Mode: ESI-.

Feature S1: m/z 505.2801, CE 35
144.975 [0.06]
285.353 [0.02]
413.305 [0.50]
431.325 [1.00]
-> Best ion formula, uncertain: C28H41O8-. This scan alone may not settle the call. Much of the strong signal is not assigned to this ion. Elutes at 77.5 min.

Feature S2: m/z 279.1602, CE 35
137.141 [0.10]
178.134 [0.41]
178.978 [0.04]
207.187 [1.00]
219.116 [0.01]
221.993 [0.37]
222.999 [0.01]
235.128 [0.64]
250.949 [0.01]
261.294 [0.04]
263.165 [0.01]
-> Best ion formula, uncertain: C16H23O4-. Much of the strong signal is not assigned to this ion. Elutes at 77.6 min.

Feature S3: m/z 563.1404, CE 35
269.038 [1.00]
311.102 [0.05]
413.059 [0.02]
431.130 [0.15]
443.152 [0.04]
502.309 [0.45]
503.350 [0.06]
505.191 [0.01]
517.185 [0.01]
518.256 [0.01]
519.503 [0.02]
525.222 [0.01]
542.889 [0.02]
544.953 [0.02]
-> The ion is C26H27O14-. This scan alone may not settle the call. Elutes at 77.3 min.

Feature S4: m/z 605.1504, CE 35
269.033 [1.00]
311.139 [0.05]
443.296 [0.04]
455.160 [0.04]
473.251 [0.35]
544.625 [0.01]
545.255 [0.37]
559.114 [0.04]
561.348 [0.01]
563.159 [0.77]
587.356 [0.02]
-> The ion is C28H29O15-. This scan alone may not settle the call. Much of the strong signal is not assigned to this ion. Elutes at 77.6 min.

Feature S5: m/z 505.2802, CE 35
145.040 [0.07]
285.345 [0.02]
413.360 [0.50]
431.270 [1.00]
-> Best ion formula, uncertain: C28H41O8-. This scan alone may not settle the call. Much of the strong signal is not assigned to this ion. Elutes at 77.6 min.

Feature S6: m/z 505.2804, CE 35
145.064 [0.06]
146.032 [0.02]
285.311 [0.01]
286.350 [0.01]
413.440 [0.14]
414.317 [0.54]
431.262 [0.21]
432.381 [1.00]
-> Best ion formula, uncertain: C28H41O8-. This scan alone may not settle the call. Much of the strong signal is not assigned to this ion. Elutes at 77.2 min.

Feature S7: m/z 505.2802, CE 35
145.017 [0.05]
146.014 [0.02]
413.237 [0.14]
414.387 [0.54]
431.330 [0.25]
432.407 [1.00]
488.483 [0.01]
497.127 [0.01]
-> Best ion formula, uncertain: C28H41O8-. This scan alone may not settle the call. Much of the strong signal is not assigned to this ion. Elutes at 77.6 min.

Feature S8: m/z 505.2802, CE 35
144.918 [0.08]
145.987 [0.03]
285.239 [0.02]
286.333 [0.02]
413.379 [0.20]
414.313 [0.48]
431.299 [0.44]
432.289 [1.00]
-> Best ion formula, uncertain: C28H41O8-. Much of the strong signal is not assigned to this ion. Elutes at 77.7 min.

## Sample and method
Listed for the study as a whole: Petroselinum crispum, blank sample
Acquired on: LTQ-FT (Thermo Fisher Scientific)
Sample metadata: tissue: shoot; treatment: greenhouse grown; cultivar: Paramount; organism: Petroselinum crispum
Project: LC-MS analysis of parsley
